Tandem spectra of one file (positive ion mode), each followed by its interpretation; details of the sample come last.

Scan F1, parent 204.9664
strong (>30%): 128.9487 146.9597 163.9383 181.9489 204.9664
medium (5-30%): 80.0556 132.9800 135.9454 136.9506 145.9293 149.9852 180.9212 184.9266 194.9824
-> Reads as inorganic or metal-containing ion. (p = 0.65). Observed at 628 s.

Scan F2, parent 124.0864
strong (>30%): 124.0864 [C6H10N3+ (precursor)]
medium (5-30%): 83.0594 [C4H7N2+ loss of C2H3N]
weak (<5%): 106.0651
-> The ion is C6H10N3+. This scan alone may not settle the call. (p = 0.97). Observed at 613 s.

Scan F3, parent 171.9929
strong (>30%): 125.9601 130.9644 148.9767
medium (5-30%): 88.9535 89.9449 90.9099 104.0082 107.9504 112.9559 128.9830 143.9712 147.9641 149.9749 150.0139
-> Reads as inorganic or metal-containing ion. (p = 0.80). Observed at 635 s.

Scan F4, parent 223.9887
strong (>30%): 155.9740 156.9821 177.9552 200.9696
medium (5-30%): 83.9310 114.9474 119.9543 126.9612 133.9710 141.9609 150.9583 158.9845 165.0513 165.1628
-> Reads as inorganic or metal-containing ion. (p = 0.80). Observed at 614 s.

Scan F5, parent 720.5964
strong (>30%): 227.1997 [C14H27O2+] 255.2312 [C16H31O2+] 283.2638 [C18H35O2+] 720.6006 [C40H82NO9+ (precursor)]
medium (5-30%): 228.2037 256.2320 284.2664 311.2988
weak (<5%): 95.0837 197.1207 199.1295 278.1364 285.2663 309.2820
-> Tentatively CCCCCCCCCCCCCCCC(=O)OCCOCCOCCOCCOCCOCCOC(=O)CCCCCCCCCCC or a related isomer (C40H78O9, [M+NH4]+). (p = 0.67). Observed at 525 s.

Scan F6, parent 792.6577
strong (>30%): 227.2009 [C14H27O2+] 255.2314 [C16H31O2+] 283.2633 [C18H35O2+] 311.2940 [C20H39O2+] 792.6577 [C44H90NO10+ (precursor)]
medium (5-30%): 228.2055 256.2353 284.2687 312.2983
weak (<5%): 95.0840 133.0868 313.3013 387.3125 788.6749
-> Tentatively CCCCCCCCCCCCCCCCCC(=O)OCCOCCOCCOCCOCCOCCOCCOC(=O)CCCCCCCCCCC or a related isomer (C44H86O10, [M+NH4]+). Likely class: Glycerolipids. (p = 0.58). Observed at 549 s.
Ranked candidates for C44H86O10 [M+NH4]+: CCCCCCCCCCCCCCCCCC(=O)OCCOCCOCCOCCOCCOCCOCCOC(=O)CCCCCCCCCCC (0.58) | something else (0.42)

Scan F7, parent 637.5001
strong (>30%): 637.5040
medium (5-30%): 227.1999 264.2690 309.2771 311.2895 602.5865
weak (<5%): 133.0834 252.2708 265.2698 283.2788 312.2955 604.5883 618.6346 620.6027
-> Formula: undetermined. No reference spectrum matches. Observed at 550 s.

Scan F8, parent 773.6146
strong (>30%): 227.2008 [C14H27O2+] 309.2779 [C20H37O2+] 770.5830
medium (5-30%): 228.2032 310.2816 311.2943 [C20H39O2+] 769.5849 771.5821
weak (<5%): 87.0440 173.1510 255.2299 283.2639 312.3028 359.2729
-> Ion formula probably C44H85O10+. (p = 0.66). Observed at 523 s.
Ranked candidates for C44H84O10 [M+H]+: CCCCCCCCC=CCCCCCCCC(=O)OCCOCCOCCOCCOCCOCCOCCOC(=O)CCCCCCCCCCC (in silico) (0.22) | something else (0.78)

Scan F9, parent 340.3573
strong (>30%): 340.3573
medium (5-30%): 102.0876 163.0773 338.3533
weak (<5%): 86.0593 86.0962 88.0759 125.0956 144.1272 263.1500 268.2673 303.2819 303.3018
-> Low-mass fragments fit 88.0759 C4H10NO+, 86.0962 C5H12N+, 86.0593 C4H8NO+. Commonly read as 86.0962 (leucine or isoleucine immonium), though other structures fit. Formula: undetermined. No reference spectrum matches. Observed at 497 s.

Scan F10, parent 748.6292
strong (>30%): 227.2002 [C14H27O2+] 748.6300 [C42H86NO9+ (precursor)]
medium (5-30%): 228.2044 255.2302 [C16H31O2+] 283.2627 [C18H35O2+] 309.2791 [C20H37O2+]
weak (<5%): 95.0880 165.1784 233.1720 310.2821 311.2924 [C20H39O2+] 469.3099 746.5547 746.6016
-> Tentatively CCCCCCCCCCCCCCCCCC(=O)OCCOCCOCCOCCOCCOCCOC(=O)CCCCCCCCCCC or a related isomer (C42H82O9, [M+NH4]+). (p = 0.58). Observed at 527 s.

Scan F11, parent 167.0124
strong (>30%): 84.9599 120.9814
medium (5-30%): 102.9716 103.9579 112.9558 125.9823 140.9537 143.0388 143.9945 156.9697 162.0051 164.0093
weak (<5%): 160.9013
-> Reads as inorganic or metal-containing ion. (p = 0.80). Observed at 647 s.

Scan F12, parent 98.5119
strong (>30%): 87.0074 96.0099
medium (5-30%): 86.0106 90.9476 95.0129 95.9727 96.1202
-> Formula: undetermined. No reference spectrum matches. Observed at 655 s.

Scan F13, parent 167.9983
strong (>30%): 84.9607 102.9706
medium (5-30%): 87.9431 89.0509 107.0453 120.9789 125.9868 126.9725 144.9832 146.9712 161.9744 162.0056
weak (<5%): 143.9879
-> Reads as inorganic or metal-containing ion. (p = 0.80). Observed at 649 s.

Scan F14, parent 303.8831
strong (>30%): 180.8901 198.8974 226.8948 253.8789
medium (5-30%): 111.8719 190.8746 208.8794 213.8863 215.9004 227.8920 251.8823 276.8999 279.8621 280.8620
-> Reads as inorganic or metal-containing ion. (p = 0.65). Observed at 638 s.

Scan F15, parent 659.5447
strong (>30%): 227.1999 [C14H27O2+] 255.2317 [C16H31O2+] 283.2630 [C18H35O2+]
medium (5-30%): 228.2037 256.2327 284.2648
weak (<5%): 87.0462 109.1015 199.1754 257.2361 285.2657 311.2952
-> Likely CCCCCCCCCCCCCCCC(=O)OCCOCCOCCOCCOCCOC(=O)CCCCCCCCCCC or a close isomer (C38H74O8, [M+H]+). (p = 0.72). Observed at 535 s.

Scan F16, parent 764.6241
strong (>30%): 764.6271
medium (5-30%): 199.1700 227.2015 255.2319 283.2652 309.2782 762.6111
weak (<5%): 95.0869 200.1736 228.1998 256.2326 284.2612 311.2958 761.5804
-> Formula: undetermined. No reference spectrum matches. Observed at 492 s.

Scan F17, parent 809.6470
strong (>30%): 227.1997 [C14H27O2+] 283.2629 [C18H35O2+] 809.6470 [C46H90NaO9+ (precursor)]
medium (5-30%): 255.2317 [C16H31O2+] 284.2641 311.2945 [C20H39O2+]
weak (<5%): 199.1671 228.2044 256.2331 283.2128 297.2839 312.3019 325.2767 806.5872
-> Tentatively CCCCCCCCCCCCCCCCCC(=O)OCCOCCOCCOCCOCCOCCOC(=O)CCCCCCCCCCCCCCC or a related isomer (C46H90O9, [M+Na]+). Another ion of the same compound would help confirm this. (p = 0.57). Observed at 519 s.

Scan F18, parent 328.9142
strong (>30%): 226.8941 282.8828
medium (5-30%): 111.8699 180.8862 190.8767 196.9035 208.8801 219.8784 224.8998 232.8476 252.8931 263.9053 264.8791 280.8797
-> Reads as inorganic or metal-containing ion. (p = 0.65). Observed at 653 s.

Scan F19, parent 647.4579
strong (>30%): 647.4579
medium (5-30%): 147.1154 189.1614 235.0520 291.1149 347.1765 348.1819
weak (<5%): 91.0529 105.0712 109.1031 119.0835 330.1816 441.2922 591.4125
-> Ion formula probably C42H64O3P+. The call may need more than this one scan. Observed at 557 s.

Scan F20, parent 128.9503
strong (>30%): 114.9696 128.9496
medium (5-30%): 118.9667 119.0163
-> Ion formula probably C2H3Cl2O2+. This scan alone may not settle the call. Observed at 632 s.

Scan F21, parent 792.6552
strong (>30%): 792.6564 [C44H90NO10+ (precursor)]
medium (5-30%): 227.2001 [C14H27O2+] 255.2321 [C16H31O2+] 283.2630 [C18H35O2+] 284.2664 309.2798 311.2942 [C20H39O2+] 312.2980
weak (<5%): 171.1377 [C10H19O2+] 228.2066 285.2719 310.2804 313.2979 790.6418
-> Ion formula probably C44H90NO10+. (p = 0.59). Observed at 518 s.
Ranked candidates for C44H86O10 [M+NH4]+: CCCCCCCCCCCCCCCCCC(=O)OCCOCCOCCOCCOCCOCCOCCOC(=O)CCCCCCCCCCC (0.30) | something else (0.70)

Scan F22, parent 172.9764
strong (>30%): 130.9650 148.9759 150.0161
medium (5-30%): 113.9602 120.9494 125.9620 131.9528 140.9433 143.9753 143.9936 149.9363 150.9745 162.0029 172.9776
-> Reads as inorganic or metal-containing ion. (p = 0.65). Observed at 657 s.

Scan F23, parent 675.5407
strong (>30%): 227.2005 [C14H27O2+] 255.2317 [C16H31O2+]
medium (5-30%): 228.2031 256.2356
weak (<5%): 95.0847 199.1686 257.2384 283.2638 299.2600
-> Ion formula probably C38H75O9+. Another ion of the same compound would help confirm this. (p = 0.63). Observed at 496 s.

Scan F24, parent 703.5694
strong (>30%): 227.2007 [C14H27O2+] 255.2314 [C16H31O2+] 283.2629 [C18H35O2+]
medium (5-30%): 228.2040 256.2339 284.2673
weak (<5%): 89.0590 97.0985 229.2035 311.2957
-> Likely CCCCCCCCCCCCCCCC(=O)OCCOCCOCCOCCOCCOCCOC(=O)CCCCCCCCCCC or a close isomer (C40H78O9, [M+H]+). (p = 0.72). Observed at 524 s.

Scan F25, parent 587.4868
strong (>30%): 227.2001 [C14H27O2+] 255.2307 [C16H31O2+]
medium (5-30%): 199.1684 [C12H23O2+] 228.2063 256.2334 283.2631 [C18H35O2+]
weak (<5%): 85.1000 95.0864 171.1396 200.1739 257.2379 284.2645 311.2910 312.2925
-> Ion formula probably C34H67O7+. (p = 0.90). Observed at 520 s.

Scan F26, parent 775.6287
strong (>30%): 227.2002 [C14H27O2+] 255.2314 [C16H31O2+] 283.2629 [C18H35O2+] 311.2946 [C20H39O2+]
medium (5-30%): 228.2034 256.2344 284.2669 312.2981
weak (<5%): 133.0859 229.2064 257.2357 285.2656 299.2548 313.2997
-> Ion formula probably C44H87O10+. Another ion of the same compound would help confirm this. (p = 0.86). Observed at 548 s.

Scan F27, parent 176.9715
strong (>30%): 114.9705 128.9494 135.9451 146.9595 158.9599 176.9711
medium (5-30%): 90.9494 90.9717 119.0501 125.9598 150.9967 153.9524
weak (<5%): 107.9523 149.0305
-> Reads as inorganic or metal-containing ion. (p = 0.80). Observed at 627 s.

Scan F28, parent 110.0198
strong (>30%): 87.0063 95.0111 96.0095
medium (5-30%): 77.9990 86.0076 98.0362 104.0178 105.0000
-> Probably not a sample metabolite as such: magnesium adduct ion, MgC2H4N3O+. This scan alone may not settle the call. (p = 0.90). Observed at 635 s.

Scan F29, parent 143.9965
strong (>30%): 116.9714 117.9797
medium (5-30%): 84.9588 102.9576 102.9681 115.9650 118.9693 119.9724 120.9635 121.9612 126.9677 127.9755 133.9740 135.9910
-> Reads as inorganic or metal-containing ion. (p = 0.80). Observed at 621 s.

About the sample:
Organism: Homo sapiens
Instrument: maXis
Preparation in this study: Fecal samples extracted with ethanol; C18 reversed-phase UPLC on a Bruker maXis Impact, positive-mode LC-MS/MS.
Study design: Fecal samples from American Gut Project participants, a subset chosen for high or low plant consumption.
Extract: ethanol
Method: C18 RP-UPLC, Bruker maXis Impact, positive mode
Material: feces
Study: AGP high/low plant consumption subset
MassIVE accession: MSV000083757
